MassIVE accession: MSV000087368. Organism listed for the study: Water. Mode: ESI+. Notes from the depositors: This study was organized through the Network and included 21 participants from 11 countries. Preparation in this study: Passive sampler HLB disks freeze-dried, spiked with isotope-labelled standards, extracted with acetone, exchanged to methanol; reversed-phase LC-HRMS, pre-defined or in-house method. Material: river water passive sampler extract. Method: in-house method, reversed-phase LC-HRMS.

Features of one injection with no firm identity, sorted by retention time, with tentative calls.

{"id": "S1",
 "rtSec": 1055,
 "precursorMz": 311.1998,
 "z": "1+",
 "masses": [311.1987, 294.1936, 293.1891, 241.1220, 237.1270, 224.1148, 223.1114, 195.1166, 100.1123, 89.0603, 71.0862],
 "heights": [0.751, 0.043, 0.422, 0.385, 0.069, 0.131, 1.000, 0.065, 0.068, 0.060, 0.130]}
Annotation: Ranked ion formulas (unconfirmed): C21H27O2+ (score 0.94, explains 36%). Top candidate: [M+H]+ of C21H26O2. Mass differences fit H2O to 293.1891.

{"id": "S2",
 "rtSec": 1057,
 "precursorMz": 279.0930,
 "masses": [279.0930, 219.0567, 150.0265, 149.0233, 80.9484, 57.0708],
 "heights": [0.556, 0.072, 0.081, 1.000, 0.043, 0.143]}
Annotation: Ion formula probably C18H16OP+. This spectrum alone may not be enough to confirm it. Some main peaks are unassigned, so the spectrum may be mixed.

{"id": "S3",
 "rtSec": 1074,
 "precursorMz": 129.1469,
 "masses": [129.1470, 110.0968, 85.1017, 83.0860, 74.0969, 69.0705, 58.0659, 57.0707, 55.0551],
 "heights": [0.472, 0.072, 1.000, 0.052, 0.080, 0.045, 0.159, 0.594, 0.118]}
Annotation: No confident match or formula.

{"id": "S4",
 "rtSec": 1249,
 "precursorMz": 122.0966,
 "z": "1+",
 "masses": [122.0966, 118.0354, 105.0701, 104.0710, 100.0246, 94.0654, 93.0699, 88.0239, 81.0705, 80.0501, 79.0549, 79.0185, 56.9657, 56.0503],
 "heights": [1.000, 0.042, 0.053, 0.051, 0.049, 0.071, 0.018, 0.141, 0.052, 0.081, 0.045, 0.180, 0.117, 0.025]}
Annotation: Ion formula probably C8H12N+. This spectrum alone may not be enough to confirm it.

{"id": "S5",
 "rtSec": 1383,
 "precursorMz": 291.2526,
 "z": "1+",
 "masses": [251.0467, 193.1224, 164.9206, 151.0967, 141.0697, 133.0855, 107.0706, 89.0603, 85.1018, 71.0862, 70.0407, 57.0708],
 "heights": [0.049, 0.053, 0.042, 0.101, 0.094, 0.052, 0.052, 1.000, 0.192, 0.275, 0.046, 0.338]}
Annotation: Tentatively 2-[2-(2-decoxyethoxy)ethoxy]ethanol, CCCCCCCCCCOCCOCCOCCO or a related isomer (C16H34O4, [M+H]+). Likely class: Organooxygen compounds. (p = 0.53).
Candidates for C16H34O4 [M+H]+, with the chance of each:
  2-[2-(2-decoxyethoxy)ethoxy]ethanol, CCCCCCCCCCOCCOCCOCCO, p=53%
  2-[2-(2-decan-2-yloxyethoxy)ethoxy]ethanol, CCCCCCCCC(C)OCCOCCOCCO, p=4%
  other, p=43%

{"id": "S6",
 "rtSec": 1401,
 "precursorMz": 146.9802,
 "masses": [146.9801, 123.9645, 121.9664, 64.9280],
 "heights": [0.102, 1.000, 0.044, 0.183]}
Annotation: Reads as inorganic or metal-containing ion. (p = 0.80)

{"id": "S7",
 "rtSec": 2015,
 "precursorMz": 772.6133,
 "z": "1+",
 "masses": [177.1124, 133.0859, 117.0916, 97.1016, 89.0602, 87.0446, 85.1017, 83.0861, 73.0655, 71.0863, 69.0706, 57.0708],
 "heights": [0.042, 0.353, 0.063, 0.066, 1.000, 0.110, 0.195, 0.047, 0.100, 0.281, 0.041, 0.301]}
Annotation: Tentatively CCCCCCCCCCCCCCCCCCOCCOCCOCCOCCOCCOCCOCCOCCOCCOCCOCCO or a related isomer (C40H82O12, [M+NH4]+). Likely class: Organooxygen compounds. (p = 0.59).
Candidates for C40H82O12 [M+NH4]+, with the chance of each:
  CCCCCCCCCCCCCCCCCCOCCOCCOCCOCCOCCOCCOCCOCCOCCOCCOCCO, p=59%
  other, p=41%

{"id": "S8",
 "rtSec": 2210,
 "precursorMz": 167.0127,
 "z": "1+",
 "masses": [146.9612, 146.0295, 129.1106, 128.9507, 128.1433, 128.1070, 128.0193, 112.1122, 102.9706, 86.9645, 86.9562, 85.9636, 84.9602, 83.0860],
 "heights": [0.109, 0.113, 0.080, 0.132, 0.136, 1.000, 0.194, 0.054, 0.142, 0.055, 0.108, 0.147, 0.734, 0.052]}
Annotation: No annotation.

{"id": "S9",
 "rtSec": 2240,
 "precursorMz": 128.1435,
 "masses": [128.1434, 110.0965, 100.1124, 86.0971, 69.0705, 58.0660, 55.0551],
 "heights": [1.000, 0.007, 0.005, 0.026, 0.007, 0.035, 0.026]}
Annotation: Ion formula probably C8H18N+. This spectrum alone may not be enough to confirm it. (p = 0.76).
Candidates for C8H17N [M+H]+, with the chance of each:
  N-ethylhex-2-en-1-amine, CCCC=CCNCC, p=15%
  N-Ethyl-hexahydro-1H-azepine, CCN1CCCCCC1, p=4%
  other, p=81%

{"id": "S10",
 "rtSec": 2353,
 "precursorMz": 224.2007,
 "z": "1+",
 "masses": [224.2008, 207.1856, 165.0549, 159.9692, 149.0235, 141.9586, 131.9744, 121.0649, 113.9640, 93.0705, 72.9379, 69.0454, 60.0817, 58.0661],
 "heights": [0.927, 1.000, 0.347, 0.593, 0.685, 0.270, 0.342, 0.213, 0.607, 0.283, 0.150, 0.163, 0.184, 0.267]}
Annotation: Ion formula probably C14H26NO+. This spectrum alone may not be enough to confirm it. Some main peaks are unassigned, so the spectrum may be mixed.

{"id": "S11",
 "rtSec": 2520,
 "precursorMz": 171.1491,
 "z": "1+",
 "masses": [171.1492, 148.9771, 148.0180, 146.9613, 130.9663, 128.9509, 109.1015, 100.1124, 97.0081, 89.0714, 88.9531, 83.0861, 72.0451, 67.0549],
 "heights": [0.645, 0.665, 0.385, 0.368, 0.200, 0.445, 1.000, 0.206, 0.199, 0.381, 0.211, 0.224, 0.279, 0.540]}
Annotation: C9H19N2O+; most likely C9H18N2O as [M+H]+. No structure assigned. (p = 0.81)

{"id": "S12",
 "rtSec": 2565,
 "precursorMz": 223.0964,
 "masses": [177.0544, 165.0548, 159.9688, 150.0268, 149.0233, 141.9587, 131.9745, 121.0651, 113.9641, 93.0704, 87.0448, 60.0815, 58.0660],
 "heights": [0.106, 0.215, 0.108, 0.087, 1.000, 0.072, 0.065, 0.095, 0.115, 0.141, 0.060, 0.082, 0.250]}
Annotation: Tentatively Diethyl phthalate, CCOC(=O)c1ccccc1C(=O)OCC or a related isomer (C12H14O4, [M+H]+). Likely class: Benzene and substituted derivatives. (p = 0.60).
Candidates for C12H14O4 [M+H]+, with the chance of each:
  Diethyl phthalate, CCOC(=O)c1ccccc1C(=O)OCC, p=35%
  other, p=65%
